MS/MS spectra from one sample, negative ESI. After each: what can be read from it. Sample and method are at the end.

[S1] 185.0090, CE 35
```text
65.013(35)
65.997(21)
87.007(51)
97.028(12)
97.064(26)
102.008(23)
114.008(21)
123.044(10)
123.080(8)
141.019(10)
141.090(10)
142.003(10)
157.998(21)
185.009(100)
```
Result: Precursor loses HCN to 157.998. By mass alone: 87.007 C3H3O3-. The spectrum may be mixed. Elutes at 176 s.

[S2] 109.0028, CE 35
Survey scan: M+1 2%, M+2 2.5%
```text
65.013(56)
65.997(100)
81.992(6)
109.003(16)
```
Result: Precursor loses HNCO to 65.997, CO2 to 65.013. Elutes at 184 s.

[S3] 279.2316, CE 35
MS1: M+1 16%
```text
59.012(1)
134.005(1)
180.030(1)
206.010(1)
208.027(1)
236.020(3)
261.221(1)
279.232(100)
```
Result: Precursor loses H2O to 261.221. By mass alone: 59.012 C2H3O2-. Elutes at 165 s.

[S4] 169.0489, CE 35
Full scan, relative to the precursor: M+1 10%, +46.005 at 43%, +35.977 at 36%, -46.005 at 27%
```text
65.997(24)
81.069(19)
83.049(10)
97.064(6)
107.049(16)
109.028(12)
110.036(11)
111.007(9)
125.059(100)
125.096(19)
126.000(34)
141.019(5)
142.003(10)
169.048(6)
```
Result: Precursor loses CO2 to 125.059, C2H4O2 to 109.028, C3H2O3 to 83.049. Elutes at 154 s.

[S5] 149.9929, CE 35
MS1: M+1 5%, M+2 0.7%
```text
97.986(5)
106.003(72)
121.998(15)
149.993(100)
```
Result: Precursor loses CO to 121.998, CO2 to 106.003. Elutes at 187 s.

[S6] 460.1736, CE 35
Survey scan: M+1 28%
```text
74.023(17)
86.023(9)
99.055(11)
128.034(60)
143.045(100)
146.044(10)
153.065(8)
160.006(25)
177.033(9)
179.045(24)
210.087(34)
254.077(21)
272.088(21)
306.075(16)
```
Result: By mass alone: 86.023 C3H4NO2-, 74.023 C2H4NO2-. Elutes at 169 s.

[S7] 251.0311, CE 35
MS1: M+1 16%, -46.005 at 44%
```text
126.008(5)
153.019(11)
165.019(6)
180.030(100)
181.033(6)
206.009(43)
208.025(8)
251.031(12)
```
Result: Ranked ion formulas (unconfirmed): C10H7N2O6-, score 0.78. Under C10H7N2O6-: fragment formulas: 208.025 C9H6NO5-, 180.030 C8H6NO4-, 165.019 C8H5O4-, 153.019 C7H5O4-. Precursor loses CH3NO to 206.009. Elutes at 161 s.

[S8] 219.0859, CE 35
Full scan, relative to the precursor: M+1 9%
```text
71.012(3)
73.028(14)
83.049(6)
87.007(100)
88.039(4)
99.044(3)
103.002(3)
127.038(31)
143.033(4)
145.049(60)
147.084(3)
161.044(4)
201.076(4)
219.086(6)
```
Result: Precursor loses C6H10O4 to 73.028. By mass alone: 87.007 C3H3O3-, 73.028 C3H5O2-. Elutes at 182 s.

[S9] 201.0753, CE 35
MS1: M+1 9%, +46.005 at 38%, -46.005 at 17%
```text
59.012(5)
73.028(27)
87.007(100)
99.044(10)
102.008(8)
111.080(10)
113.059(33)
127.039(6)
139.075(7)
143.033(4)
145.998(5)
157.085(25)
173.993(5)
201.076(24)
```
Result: Best ion formula, uncertain: C9H13O5-. Elutes at 163 s.
Peak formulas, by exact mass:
201.076 precursor
157.085 C8H13O3- (CO2 lost)
127.039 C6H7O3- (C3H6O2 lost)
113.059 C6H9O2- (C3H4O3 lost)
111.080 C7H11O- (C2H2O4 lost)
99.044 C5H7O2- (C4H6O3 lost)
87.007 C3H3O3- (C6H10O2 lost)
73.028 C3H5O2- (C6H8O3 lost)
59.012 C2H3O2- (C7H10O3 lost)

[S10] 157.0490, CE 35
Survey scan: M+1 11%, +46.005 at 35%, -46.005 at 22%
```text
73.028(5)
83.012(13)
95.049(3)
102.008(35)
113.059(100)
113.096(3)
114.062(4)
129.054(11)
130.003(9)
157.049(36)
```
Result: Precursor loses CO to 129.054, CO2 to 113.059. Elutes at 167 s.

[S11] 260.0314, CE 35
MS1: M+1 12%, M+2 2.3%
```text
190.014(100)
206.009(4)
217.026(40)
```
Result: Ranked ion formulas (unconfirmed): C9H11NO6P-, score 0.68. Top candidate: [M-H]- of C9H12NO6P. Precursor loses HNCO to 217.026. Elutes at 154 s.

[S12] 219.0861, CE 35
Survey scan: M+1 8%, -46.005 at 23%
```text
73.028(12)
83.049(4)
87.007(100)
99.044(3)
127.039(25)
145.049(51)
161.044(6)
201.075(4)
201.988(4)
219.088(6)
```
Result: Best ion formula, uncertain: C9H15O6-. Another ion of the same compound would help confirm this. Elutes at 159 s.
Peak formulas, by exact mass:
219.088 precursor
161.044 C6H9O5- (C3H6O lost)
127.039 C6H7O3- (C3H8O3 lost)
87.007 C3H3O3- (C6H12O3 lost)
73.028 C3H5O2- (C6H10O4 lost)

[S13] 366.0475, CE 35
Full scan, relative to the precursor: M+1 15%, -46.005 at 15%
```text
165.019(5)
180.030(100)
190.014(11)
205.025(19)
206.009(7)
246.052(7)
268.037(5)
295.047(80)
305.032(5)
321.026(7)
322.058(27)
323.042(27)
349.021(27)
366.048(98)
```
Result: Ranked ion formulas (unconfirmed): C15H13ClN3O6-, score 0.14. Precursor loses NH3 to 349.021, HNCO to 323.042, CO2 to 322.058, C6H8O6 to 190.014. Elutes at 152 s.

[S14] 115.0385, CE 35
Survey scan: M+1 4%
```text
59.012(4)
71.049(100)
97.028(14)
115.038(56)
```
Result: Precursor loses H2O to 97.028, CO2 to 71.049. Elutes at 184 s.

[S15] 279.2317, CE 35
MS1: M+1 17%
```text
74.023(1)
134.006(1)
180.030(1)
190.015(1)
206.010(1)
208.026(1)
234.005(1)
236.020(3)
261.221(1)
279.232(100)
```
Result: Precursor loses H2O to 261.221. By mass alone: 74.023 C2H4NO2-. Elutes at 189 s.
